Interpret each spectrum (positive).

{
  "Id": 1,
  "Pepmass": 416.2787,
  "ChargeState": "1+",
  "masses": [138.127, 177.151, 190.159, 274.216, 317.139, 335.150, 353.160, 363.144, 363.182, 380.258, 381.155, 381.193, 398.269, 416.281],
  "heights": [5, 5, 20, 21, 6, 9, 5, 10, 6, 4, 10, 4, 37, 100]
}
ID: Mass differences fit H2O to 398.269, 2 H2O to 380.258. Formula candidates: C25H38NO4+, score 0.94. Top candidate: [M+H]+ of C25H37NO4. If C25H38NO4+: fragments: 398.269 C25H36NO3+, 380.258 C25H34NO2+, 274.216 C18H28NO+, 190.159 C13H20N+, 138.127 C9H16N+. RT = 5.4 min

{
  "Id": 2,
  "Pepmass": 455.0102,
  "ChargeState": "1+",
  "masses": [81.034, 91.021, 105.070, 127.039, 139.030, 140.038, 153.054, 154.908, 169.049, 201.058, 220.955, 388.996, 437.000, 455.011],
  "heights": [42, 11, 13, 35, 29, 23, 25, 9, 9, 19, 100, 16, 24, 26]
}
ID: Mass differences fit H2O to 437.000. Small ions: 169.049 C8H9O4+, 153.054 C8H9O3+, 127.039 C6H7O3+, 105.070 C8H9+, 81.034 C5H5O+. RT = 5.4 min

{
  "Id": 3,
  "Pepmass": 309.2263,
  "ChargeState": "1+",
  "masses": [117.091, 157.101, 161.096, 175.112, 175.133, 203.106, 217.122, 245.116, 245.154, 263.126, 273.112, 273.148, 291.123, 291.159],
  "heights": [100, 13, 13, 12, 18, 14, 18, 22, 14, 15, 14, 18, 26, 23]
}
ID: C15H33O6+; most likely C15H32O6 as [M+H]+. No structure assigned. RT = 5.4 min

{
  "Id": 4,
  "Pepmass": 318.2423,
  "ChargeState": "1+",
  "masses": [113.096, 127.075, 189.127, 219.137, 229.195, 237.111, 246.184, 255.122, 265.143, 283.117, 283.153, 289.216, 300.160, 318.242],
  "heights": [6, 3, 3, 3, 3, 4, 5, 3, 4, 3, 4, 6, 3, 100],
  "ann": ["C7H13O+", "C7H11O2+", "C13H17O+", "C14H19O2+ (C6H13N lost)", "C17H25+ (C3H7NO2 lost)", "", "C16H24NO+ (C4H8O lost)", "", "", "", "", "C19H29O2+ (CH3N lost)", "", "C20H32NO2+ (precursor)"]
}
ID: C20H32NO2+; most likely C20H31NO2 as [M+H]+. No structure assigned. RT = 5.4 min

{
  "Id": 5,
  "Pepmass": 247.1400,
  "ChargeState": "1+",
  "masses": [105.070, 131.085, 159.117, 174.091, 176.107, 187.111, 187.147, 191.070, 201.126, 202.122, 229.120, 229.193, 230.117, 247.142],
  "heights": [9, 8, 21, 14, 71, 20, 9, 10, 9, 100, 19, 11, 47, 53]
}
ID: Small ions: 105.070 C8H9+. RT = 5.5 min

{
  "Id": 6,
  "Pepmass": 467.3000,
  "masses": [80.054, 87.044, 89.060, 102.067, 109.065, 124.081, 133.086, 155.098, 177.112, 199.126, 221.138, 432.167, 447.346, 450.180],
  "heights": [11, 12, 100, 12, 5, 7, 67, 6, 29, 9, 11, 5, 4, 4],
  "ann": ["", "C4H7O2+", "", "", "C7H9O+", "", "", "", "", "", "", "", "", ""]
}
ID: Best ion formula, uncertain: C26H43O7+. A better scan would help confirm this. RT = 5.4 min

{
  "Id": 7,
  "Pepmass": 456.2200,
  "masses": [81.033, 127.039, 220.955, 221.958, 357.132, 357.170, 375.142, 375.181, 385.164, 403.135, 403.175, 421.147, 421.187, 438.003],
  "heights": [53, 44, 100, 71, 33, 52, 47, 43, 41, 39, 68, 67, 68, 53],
  "ann": ["C5H5O+", "C6H7O3+", "", "", "C20H21O6+ (C2H13NO3 lost)", "C21H25O5+ (CH9NO4 lost)", "C20H23O7+ (C2H11NO2 lost)", "C21H27O6+ (CH7NO3 lost)", "C22H25O6+ (H9NO3 lost)", "", "C22H27O7+ (2 H2O + NH3 lost)", "", "", ""]
}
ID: Best ion formula, uncertain: C22H34NO9+. RT = 5.4 min

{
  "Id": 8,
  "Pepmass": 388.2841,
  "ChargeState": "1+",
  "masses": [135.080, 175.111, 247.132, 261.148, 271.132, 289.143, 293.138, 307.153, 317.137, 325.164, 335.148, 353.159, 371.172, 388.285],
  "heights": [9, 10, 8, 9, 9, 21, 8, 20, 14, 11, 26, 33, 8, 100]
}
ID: Best ion formula, uncertain: C24H38NO3+. This spectrum alone may not be enough to confirm it. RT = 5.5 min
